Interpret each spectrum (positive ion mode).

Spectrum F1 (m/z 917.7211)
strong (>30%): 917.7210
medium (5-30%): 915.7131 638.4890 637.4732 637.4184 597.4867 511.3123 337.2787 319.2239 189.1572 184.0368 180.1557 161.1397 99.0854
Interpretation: Tentative composition C57H98NaO7+. A better scan would help confirm this. Retention 660 s.

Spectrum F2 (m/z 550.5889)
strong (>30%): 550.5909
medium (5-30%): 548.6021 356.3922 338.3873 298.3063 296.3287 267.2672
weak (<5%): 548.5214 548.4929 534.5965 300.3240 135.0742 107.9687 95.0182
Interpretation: Tentative composition C37H76NO+. A better scan would help confirm this. Retention 724 s.

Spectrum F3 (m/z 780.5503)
strong (>30%): 184.0725 [C9H12O4+•]
medium (5-30%): 721.4855 [C41H70O8P+] 713.5564 693.4923 616.0543 599.5161 598.4922 597.4927 575.5133 393.3050 367.2421 325.2064 235.1314 207.9987
Interpretation: Ion C44H79NO8P+, likely [M+H]+ of C44H78NO8P; structure open. Class: Glycerophospholipids. (p = 0.87). Retention 717 s.

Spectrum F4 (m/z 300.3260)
strong (>30%): 300.3275 [C19H42NO+ (precursor)]
medium (5-30%): 282.3161 [C19H40N+] 240.1281 174.1026
Interpretation: Ion C19H42NO+, likely [M+H]+ of C19H41NO; structure open. (p = 0.78). Retention 660 s.

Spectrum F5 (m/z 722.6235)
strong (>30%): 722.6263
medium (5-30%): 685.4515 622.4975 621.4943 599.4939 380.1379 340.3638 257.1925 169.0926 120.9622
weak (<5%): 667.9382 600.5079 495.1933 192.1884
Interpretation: Composition C42H85NNaO6+; not identified further. This ion alone may not settle the call. Retention 689 s.

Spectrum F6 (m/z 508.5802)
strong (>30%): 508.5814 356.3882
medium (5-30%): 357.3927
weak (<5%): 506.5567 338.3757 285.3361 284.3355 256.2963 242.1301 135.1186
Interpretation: Tentative composition C35H74N+. A better scan would help confirm this. Retention 660 s.

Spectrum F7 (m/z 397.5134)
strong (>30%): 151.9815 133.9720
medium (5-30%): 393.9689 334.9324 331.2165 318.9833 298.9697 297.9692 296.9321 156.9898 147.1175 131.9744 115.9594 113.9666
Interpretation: Reads as inorganic or metal-containing ion. (p = 0.80). Retention 772 s.

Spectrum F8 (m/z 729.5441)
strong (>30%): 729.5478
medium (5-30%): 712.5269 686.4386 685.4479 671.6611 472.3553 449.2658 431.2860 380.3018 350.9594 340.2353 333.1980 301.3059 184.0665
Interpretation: Tentative composition C41H78O8P+. A better scan would help confirm this. Retention 645 s.

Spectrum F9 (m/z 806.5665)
strong (>30%): 623.5057 146.9820
medium (5-30%): 806.5673 [C46H81NO8P+ (precursor)] 804.5510 802.5496 748.5027 [C43H73O8P+•] 747.4929 [C43H72O8P+] 624.4990 621.4788 [C40H63NO4+•] 620.4692 [C33H67NO7P+] 602.5242 601.5186 [C39H69O4+] 216.9242 164.9946 [C4H6O5P+]
Interpretation: Tentative composition C46H81NO8P+. Class: Glycerophospholipids. (p = 0.57). Retention 737 s.

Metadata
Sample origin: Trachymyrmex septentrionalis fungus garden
Mass spectrometer: maXis
Study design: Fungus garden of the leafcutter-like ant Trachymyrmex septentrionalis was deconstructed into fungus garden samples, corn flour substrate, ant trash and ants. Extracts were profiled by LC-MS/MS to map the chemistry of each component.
Extract: dichloromethane:methanol 2:1
Material: ant trash material
Method: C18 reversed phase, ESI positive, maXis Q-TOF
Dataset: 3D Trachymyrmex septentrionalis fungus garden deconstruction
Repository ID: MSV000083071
